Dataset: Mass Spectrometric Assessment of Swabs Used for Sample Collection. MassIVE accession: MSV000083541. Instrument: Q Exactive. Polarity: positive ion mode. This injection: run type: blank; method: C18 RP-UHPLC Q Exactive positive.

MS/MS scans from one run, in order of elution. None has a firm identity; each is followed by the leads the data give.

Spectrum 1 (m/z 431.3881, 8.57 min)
413.3805/1.00
395.3697/0.51
173.1331/0.14 = C13H17+
161.1322/0.25 = C12H17+
159.1169/0.41 = C12H15+
149.1327/0.25 = C11H17+
133.1012/0.24 = C10H13+
123.1171/0.25 = C9H15+
121.1011/0.25 = C9H13+
109.1013/0.40 = C8H13+
97.1014/0.27 = C7H13+
95.0856/0.42 = C7H11+
85.1012/0.14 = C6H13+
83.0856/0.24 = C6H11+
81.0700/0.38 = C6H9+
71.0858/0.37 = C5H11+
69.0702/0.44 = C5H9+
57.0704/0.37 = C4H9+
-> Likely formula C29H50O2 ([M+H]+, ion C29H51O2+). Class: Steroids and steroid derivatives.
Ranked candidates for C29H50O2 [M+H]+: 19% Stigmast-4-ene-3,6-diol, CCC(CCC(C)C1CCC2C3CC(O)C4=CC(O)CCC4(C)C3CCC12C)C(C)C | 4% CCC(CCC(C)C1CCC2C3CC4OC45CC(O)CCC5(C)C3CCC12C)C(C)C | 4% 24-Ethylcholest-14-ene-3,16-diol, CCC(CCC(C)C1C(O)C=C2C3CCC4CC(O)CCC4(C)C3CCC21C)C(C)C | 73% not listed

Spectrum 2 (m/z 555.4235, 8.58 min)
555.4258/1.00 = C30H60NaO7+ precursor
217.1042/0.11 = C8H18NaO5+
89.0598/0.30
71.0859/0.09 = C5H11+
58.0844/0.07
-> Ion formula probably C30H60NaO7+.

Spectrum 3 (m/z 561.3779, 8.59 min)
452.8596/0.03
412.3637/0.13
411.3623/1.00 = C29H47O+ (C4H6O6 lost)
411.3114/0.06 = C24H43O5+ (C9H10O2 lost)
202.8927/0.04
157.1013/0.03
129.1047/0.04
107.0490/0.04
81.0701/0.30 = C6H9+
79.0189/0.03
71.0855/0.03
69.0703/0.03
59.0496/0.08 = C3H7O+
57.0702/0.03
55.0548/0.03
-> Ion formula probably C33H53O7+.
Ranked candidates for C33H52O7 [M+H]+: 13% CCC(CCC(C)C1CCC2C3C(=O)C=C4CC(OC(=O)C(O)C(O)C(=O)O)CCC4(C)C3CCC12C)C(C)C (in silico) | 87% not listed

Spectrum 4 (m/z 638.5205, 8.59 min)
607.8599/0.08
462.8864/0.08
371.0656/0.07
283.1747/0.34 = C12H27O7+
269.9027/0.08
177.1123/0.15
157.1236/0.09
139.1121/0.38 = C9H15O+
133.0856/0.59
123.9979/0.07
95.0859/0.11 = C7H11+
89.0598/1.00
87.0442/0.09 = C4H7O2+
85.1011/0.13 = C6H13+
71.0859/0.33 = C5H11+
69.0703/0.09 = C5H9+
67.0545/0.08 = C5H7+
57.0704/0.39 = C4H9+
-> Ion formula probably C34H72NO9+. This spectrum alone may not be enough to confirm it.
Ranked candidates for C34H68O9 [M+NH4]+: 10% CCCCCCCCCCCCCCCCCCCC(=O)OCCOCCOCCOCCOCCOCCOCCO (in silico) | 90% not listed

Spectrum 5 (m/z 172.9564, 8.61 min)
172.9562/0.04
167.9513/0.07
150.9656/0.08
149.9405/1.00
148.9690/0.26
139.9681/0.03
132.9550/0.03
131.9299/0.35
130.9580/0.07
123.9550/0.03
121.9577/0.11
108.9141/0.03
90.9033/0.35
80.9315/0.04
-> Likely inorganic or metal-containing ion.

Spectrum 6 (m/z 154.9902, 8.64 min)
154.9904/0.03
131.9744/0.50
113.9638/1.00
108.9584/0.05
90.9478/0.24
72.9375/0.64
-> Likely inorganic or metal-containing ion.

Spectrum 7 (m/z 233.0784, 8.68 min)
233.0791/1.00 = C11H14NaO4+ precursor
229.1370/0.07
123.8605/0.06
98.0429/0.05
79.0469/0.05
73.0286/0.11 = C3H5O2+ (C8H9NaO2 lost)
63.9365/0.05
59.0497/0.75 = C3H7O+ (C8H7NaO3 lost)
57.0336/0.06 = C3H5O+ (C8H9NaO3 lost)
-> Ion formula probably C11H14NaO4+. Another ion of the same compound would help confirm this.

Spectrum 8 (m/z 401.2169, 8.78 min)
401.2174/0.38 = C20H33O8+ precursor
291.2697/0.59
213.1125/0.14 = C11H17O4+ (C9H16O4 lost)
189.1126/0.53 = C9H17O4+
175.0971/0.52 = C8H15O4+
159.1174/0.16 = C12H15+
135.1168/0.11 = C10H15+
133.1012/0.13 = C10H13+
125.0963/0.68 = C8H13O+
111.0806/0.53 = C7H11O+
107.0859/0.33 = C8H11+
97.1012/0.64 = C7H13+
95.0858/0.49 = C7H11+
83.0857/1.00 = C6H11+
81.0701/0.44 = C6H9+
69.0702/0.32 = C5H9+
57.0705/0.15 = C4H9+
55.0548/0.35 = C4H7+
-> Ion formula probably C20H33O8+.

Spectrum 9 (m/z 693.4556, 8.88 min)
693.4556/1.00 = C37H66NaO10+ precursor
505.3505/0.34 = C28H50NaO6+ (C9H16O4 lost)
437.2157/0.24 = C21H34NaO8+
249.1096/0.06 = C12H18NaO4+
227.1280/0.27 = C12H19O4+
211.0944/0.62 = C9H16NaO4+
189.1124/0.18 = C9H17O4+
125.0962/0.34 = C8H13O+
115.0755/0.07 = C6H11O2+
109.1014/0.06 = C8H13+
97.1013/0.32 = C7H13+
95.0856/0.07 = C7H11+
83.0857/0.11 = C6H11+
71.0860/0.07 = C5H11+
67.0547/0.06 = C5H7+
59.0496/0.08 = C3H7O+
57.0705/0.08 = C4H9+
55.0548/0.07 = C4H7+
-> Ion formula probably C37H66NaO10+.

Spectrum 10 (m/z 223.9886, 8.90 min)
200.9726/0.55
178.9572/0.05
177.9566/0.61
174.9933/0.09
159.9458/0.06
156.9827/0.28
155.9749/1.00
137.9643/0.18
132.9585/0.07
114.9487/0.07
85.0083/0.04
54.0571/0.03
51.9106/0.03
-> Likely inorganic or metal-containing ion.

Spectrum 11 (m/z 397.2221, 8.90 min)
397.2219/0.57 = C21H33O7+ precursor
315.1666/0.06
245.1393/0.11 = C12H21O5+ (C9H12O2 lost)
227.1283/0.18 = C12H19O4+ (C9H14O3 lost)
189.1123/0.97 = C9H17O4+
171.1017/0.07 = C9H15O3+
159.1169/0.06 = C12H15+
153.0911/0.10 = C9H13O2+
125.0963/1.00 = C8H13O+
109.1014/0.08 = C8H13+
107.0857/0.24 = C8H11+
97.1013/0.90 = C7H13+
93.0702/0.07 = C7H9+
83.0857/0.19 = C6H11+
81.0702/0.11 = C6H9+
79.0546/0.10 = C6H7+
67.0546/0.18 = C5H7+
55.0548/0.08 = C4H7+
-> Ion formula probably C21H33O7+. This spectrum alone may not be enough to confirm it.

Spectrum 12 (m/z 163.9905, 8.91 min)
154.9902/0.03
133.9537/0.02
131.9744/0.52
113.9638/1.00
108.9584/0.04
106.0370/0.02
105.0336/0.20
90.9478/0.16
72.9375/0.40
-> Likely inorganic or metal-containing ion.

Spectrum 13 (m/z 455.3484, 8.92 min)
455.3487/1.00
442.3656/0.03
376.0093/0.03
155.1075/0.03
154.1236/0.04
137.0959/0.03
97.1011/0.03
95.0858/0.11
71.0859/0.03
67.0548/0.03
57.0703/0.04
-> Low-mass fragments fit 97.1011 C7H13+, 95.0858 C7H11+, 71.0859 C5H11+, 67.0548 C5H7+, 57.0703 C4H9+.

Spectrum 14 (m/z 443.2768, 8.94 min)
443.2785/1.00 = C25H40NaO5+ precursor
425.3800/0.06
407.3681/0.04
245.2270/0.04 = C18H29+ (C7H11NaO5 lost)
207.1747/0.12 = C14H23O+
191.1790/0.04 = C14H23+
189.1642/0.12 = C14H21+
175.1474/0.04 = C13H19+
161.1329/0.05 = C12H17+
135.1172/0.06 = C10H15+
133.1014/0.05 = C10H13+
123.1169/0.06 = C9H15+
121.1014/0.10 = C9H13+
119.0857/0.10 = C9H11+
109.1014/0.14 = C8H13+
107.0857/0.09 = C8H11+
95.0858/0.14 = C7H11+
81.0699/0.09 = C6H9+
-> Ion formula probably C25H40NaO5+.

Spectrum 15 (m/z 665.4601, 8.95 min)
665.4621/1.00 = C36H66NaO9+ precursor
505.3495/0.14 = C28H50NaO6+ (C8H16O3 lost)
477.3546/0.20 = C27H50NaO5+ (C9H16O4 lost)
409.2196/0.22 = C20H34NaO7+
227.1286/0.08 = C12H19O4+
211.0950/0.36 = C9H16NaO4+
189.1133/0.05 = C9H17O4+
183.0992/0.15 = C8H16NaO3+
143.1068/0.06 = C8H15O2+
125.0964/0.24 = C8H13O+
107.0857/0.06 = C8H11+
97.1014/0.26 = C7H13+
83.0857/0.19 = C6H11+
81.0702/0.07 = C6H9+
79.0546/0.17 = C6H7+
71.0860/0.06 = C5H11+
57.0705/0.13 = C4H9+
55.0547/0.07 = C4H7+
-> Ion formula probably C36H66NaO9+.

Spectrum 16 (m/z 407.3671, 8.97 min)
407.3677/0.94 = C30H47+ precursor
243.2117/0.18 = C18H27+ (C12H20 lost)
229.1954/0.11 = C17H25+ (C13H22 lost)
203.1800/0.11 = C15H23+
201.1640/0.21 = C15H21+
177.1641/0.19 = C13H21+
161.1329/0.19 = C12H17+
149.1326/0.24 = C11H17+
135.1168/0.20 = C10H15+
123.1170/0.28 = C9H15+
121.1015/0.18 = C9H13+
119.0857/0.11 = C9H11+
109.1013/0.25 = C8H13+
107.0857/0.19 = C8H11+
95.0856/0.48 = C7H11+
87.0442/0.17
81.0702/0.19 = C6H9+
59.0497/1.00
-> Ion formula C30H47+; adduct and structure open.

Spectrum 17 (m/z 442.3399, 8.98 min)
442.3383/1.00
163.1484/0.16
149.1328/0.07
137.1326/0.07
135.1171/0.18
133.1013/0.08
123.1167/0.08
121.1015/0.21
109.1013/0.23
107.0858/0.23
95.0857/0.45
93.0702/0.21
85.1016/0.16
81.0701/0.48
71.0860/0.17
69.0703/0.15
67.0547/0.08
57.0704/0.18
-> Low-mass fragments fit 163.1484 C12H19+, 149.1328 C11H17+, 137.1326 C10H17+, 135.1171 C10H15+, 133.1013 C10H13+, 123.1167 C9H15+, 121.1015 C9H13+, 109.1013 C8H13+, 107.0858 C8H11+, 95.0857 C7H11+, 93.0702 C7H9+, 85.1016 C6H13+, 81.0701 C6H9+, 71.0860 C5H11+, 69.0703 C5H9+, 67.0547 C5H7+, 57.0704 C4H9+.

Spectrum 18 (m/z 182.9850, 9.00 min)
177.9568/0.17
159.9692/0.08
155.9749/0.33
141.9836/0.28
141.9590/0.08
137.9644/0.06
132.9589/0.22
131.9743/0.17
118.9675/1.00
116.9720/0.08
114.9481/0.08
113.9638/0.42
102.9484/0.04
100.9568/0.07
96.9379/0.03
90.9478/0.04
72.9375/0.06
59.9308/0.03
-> Likely inorganic or metal-containing ion.

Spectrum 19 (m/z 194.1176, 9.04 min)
194.1176/1.00 = C11H16NO2+ precursor
188.9246/0.01
149.0599/0.01
138.0664/0.01
135.0443/0.61 = C8H7O2+ (C3H9N lost)
134.0719/0.01
133.1005/0.01
129.9786/0.03
124.0862/0.01
111.9683/0.06
107.0493/0.02
105.0699/0.02
58.0657/0.19 = C3H8N+ (C8H8O2 lost)
-> [M]+ of C11H16NO2; best candidate, uncertain: (4-carboxyphenyl)methyl-trimethylazanium, C[N+](C)(C)Cc1ccc(C(=O)O)cc1.
Ranked candidates for C11H16NO2 [M]+: 58% (4-carboxyphenyl)methyl-trimethylazanium, C[N+](C)(C)Cc1ccc(C(=O)O)cc1 | 6% (3-carboxyphenyl)methyl-trimethylazanium, C[N+](C)(C)Cc1cccc(C(=O)O)c1 | 36% not listed

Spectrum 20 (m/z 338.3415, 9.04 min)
338.3419/1.00 = C22H44NO+ precursor
321.3155/0.40 = C22H41O+ (NH3 lost)
303.3046/0.39 = C22H39+ (H2O + NH3 lost)
149.1327/0.27 = C11H17+ (C11H27NO lost)
135.1169/0.36 = C10H15+
121.1013/0.28 = C9H13+
114.0915/0.24 = C6H12NO+
111.1169/0.35 = C8H15+
109.1013/0.35 = C8H13+
100.0757/0.24 = C5H10NO+
97.1013/0.72 = C7H13+
95.0856/0.49 = C7H11+
85.1014/0.21 = C6H13+
83.0857/0.76 = C6H11+
81.0701/0.43 = C6H9+
71.0859/0.38 = C5H11+
69.0703/0.62 = C5H9+
57.0704/0.48 = C4H9+
-> Likely formula C22H43NO ([M+H]+, ion C22H44NO+). Class: Fatty Acyls.

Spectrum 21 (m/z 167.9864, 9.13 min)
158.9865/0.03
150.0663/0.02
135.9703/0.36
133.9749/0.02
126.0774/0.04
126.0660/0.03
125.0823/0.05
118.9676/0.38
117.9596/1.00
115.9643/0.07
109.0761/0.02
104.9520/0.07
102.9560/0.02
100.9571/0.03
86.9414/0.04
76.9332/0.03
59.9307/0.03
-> Likely inorganic or metal-containing ion.

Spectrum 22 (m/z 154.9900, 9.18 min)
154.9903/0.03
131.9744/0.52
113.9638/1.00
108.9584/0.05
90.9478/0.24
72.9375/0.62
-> Likely inorganic or metal-containing ion.

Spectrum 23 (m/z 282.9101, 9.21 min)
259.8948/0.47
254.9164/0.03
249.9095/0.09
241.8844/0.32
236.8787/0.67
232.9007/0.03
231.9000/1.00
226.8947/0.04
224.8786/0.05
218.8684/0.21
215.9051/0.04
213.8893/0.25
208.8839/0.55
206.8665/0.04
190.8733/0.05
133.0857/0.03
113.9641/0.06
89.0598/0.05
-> Likely inorganic or metal-containing ion.

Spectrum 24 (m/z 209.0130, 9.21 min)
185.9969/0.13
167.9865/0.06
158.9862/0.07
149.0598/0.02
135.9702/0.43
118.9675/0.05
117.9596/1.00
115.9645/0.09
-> Likely inorganic or metal-containing ion.

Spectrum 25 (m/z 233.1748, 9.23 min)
188.0920/0.29
92.9629/0.06
84.0828/0.06
81.0699/0.09 = C6H9+ (C6H16O4 lost)
73.0287/0.33 = C3H5O2+ (C9H20O2 lost)
59.0497/1.00 = C3H7O+ (C9H18O3 lost)
-> Likely formula C12H24O4 ([M+H]+, ion C12H25O4+).
Ranked candidates for C12H24O4 [M+H]+: 42% 3-[3-(3-prop-2-enoxypropoxy)propoxy]propan-1-ol, C=CCOCCCOCCCOCCCO | 4% C=CCOCC(C)OCC(C)OCC(C)O | 54% not listed

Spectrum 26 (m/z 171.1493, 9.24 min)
171.1496/0.93 = C9H19N2O+ precursor
148.9690/0.09
147.9451/0.22
139.9680/0.04
132.9721/0.02
130.9582/0.03
129.9345/0.05
121.9572/0.15
89.0711/1.00 = C3H9N2O+ (C6H10 lost)
88.9081/0.03
83.0858/0.16 = C6H11+ (C3H8N2O lost)
72.0448/0.68 = C3H6NO+ (C6H13N lost)
55.0547/0.05 = C4H7+ (C5H12N2O lost)
-> [M+H]+ of C9H18N2O; best candidate, uncertain: 3-Cyclohexyl-1,1-dimethylurea, CN(C)C(=O)NC1CCCCC1.
Ranked candidates for C9H18N2O [M+H]+: 70% 3-Cyclohexyl-1,1-dimethylurea, CN(C)C(=O)NC1CCCCC1 | 30% not listed

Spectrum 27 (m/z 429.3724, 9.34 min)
429.3723/1.00 = C29H49O2+ precursor
244.8852/0.06
233.2109/0.08
201.1641/0.07 = C15H21+
188.1114/0.07
145.1014/0.07 = C11H13+
97.1014/0.06 = C7H13+
95.0858/0.14 = C7H11+
81.0701/0.08 = C6H9+
73.9046/0.06
57.0703/0.07 = C4H9+
-> Ion formula probably C29H49O2+.
